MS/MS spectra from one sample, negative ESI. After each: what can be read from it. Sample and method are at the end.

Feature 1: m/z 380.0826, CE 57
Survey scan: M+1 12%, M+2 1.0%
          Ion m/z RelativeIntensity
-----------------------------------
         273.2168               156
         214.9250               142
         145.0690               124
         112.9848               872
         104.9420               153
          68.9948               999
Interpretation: [M+CF3COO]- of C10H13N5O4, probably Adenosine, Nc1ncnc2c1ncn2C1OC(CO)C(O)C1O. Another ion of the same compound would help confirm this. Estimated probability 0.73. Retention 1.8 min.

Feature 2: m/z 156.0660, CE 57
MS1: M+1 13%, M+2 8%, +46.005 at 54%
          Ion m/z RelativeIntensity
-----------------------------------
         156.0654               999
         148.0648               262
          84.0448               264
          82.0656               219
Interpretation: Ion C7H10NO3-, likely [M-H]- of C7H11NO3; structure open. Estimated probability 0.88. Retention 1.8 min.
Chance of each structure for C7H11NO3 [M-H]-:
3-[(2R,4R)-4-methyl-1,3-oxazolidin-2-yl]prop-2-enoic acid, CC1COC(C=CC(=O)O)N1: 0.09
3-(cyclopropanecarbonylamino)propanoic acid, O=C(O)CCNC(=O)C1CC1: 0.04
something else: 0.87

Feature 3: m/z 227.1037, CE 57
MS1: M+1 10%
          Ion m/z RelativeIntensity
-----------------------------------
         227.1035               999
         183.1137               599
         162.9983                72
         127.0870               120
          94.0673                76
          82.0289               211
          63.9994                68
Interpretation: [M-H]- of C10H16N2O4; probably Pyroglutamylvaline, CC(C)C(NC(=O)C1CCC(=O)N1)C(=O)O or a near isomer. Estimated probability 0.83. Retention 1.8 min.
Chance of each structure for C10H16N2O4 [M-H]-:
Pyroglutamylvaline, CC(C)C(NC(=O)C1CCC(=O)N1)C(=O)O: 0.83
2-[(5-oxopyrrolidine-2-carbonyl)amino]pentanoic acid, CCCC(NC(=O)C1CCC(=O)N1)C(=O)O: 0.04
something else: 0.13

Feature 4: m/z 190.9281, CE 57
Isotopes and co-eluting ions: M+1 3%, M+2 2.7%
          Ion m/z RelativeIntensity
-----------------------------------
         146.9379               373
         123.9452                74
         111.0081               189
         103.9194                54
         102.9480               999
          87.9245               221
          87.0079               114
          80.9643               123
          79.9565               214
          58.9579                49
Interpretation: Likely inorganic or metal-containing ion. Estimated probability 0.80. Retention 1.8 min.

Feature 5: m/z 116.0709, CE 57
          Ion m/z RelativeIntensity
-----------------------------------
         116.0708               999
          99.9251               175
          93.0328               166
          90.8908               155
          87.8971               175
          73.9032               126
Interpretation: Ion formula probably C5H10NO2-. The spectrum may be mixed. Retention 1.8 min.

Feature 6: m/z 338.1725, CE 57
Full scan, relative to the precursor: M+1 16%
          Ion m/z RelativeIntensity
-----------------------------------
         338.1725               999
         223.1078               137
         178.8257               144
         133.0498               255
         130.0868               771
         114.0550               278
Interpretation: Ion C16H24N3O5-, likely [M-H]- of C16H25N3O5; structure open. A better scan would help confirm this. Estimated probability 0.83. Retention 1.8 min.
Chance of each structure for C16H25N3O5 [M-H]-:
CCC(C)C(NC(=O)C1CCCN1C(=O)C1CCC(=O)N1)C(=O)O (in silico): 0.06
CC(C)CC(NC(=O)C1CCCN1C(=O)C1CCC(=O)N1)C(=O)O (in silico): 0.04
something else: 0.90

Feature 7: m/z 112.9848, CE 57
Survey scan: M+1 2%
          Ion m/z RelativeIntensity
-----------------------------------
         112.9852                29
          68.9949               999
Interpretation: [M-H]- of C2HF3O2, probably Trifluoroacetic acid, O=C(O)C(F)(F)F. Class: Carboxylic acids and derivatives. A better scan would help confirm this. Estimated probability 0.77. Retention 1.9 min.
Chance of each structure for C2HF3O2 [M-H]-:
Trifluoroacetic acid, O=C(O)C(F)(F)F: 0.77
something else: 0.23

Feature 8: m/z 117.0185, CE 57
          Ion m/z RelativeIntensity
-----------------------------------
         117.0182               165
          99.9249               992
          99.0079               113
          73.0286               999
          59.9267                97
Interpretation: [M-H]- of C4H6O4, probably Succinic acid, O=C(O)CCC(=O)O. Estimated probability 0.75. Retention 1.8 min.
Chance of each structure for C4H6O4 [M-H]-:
Succinic acid, O=C(O)CCC(=O)O: 0.75
something else: 0.25

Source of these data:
MS platform: Thermo Q Exactive HF hybrid Orbitrap
Dose: 20 µM
Medium: Brain Heart Infusion
Material: bacterial growth medium
Treatment: Metoclopramidehydrochloride
Run type: medium control
Sample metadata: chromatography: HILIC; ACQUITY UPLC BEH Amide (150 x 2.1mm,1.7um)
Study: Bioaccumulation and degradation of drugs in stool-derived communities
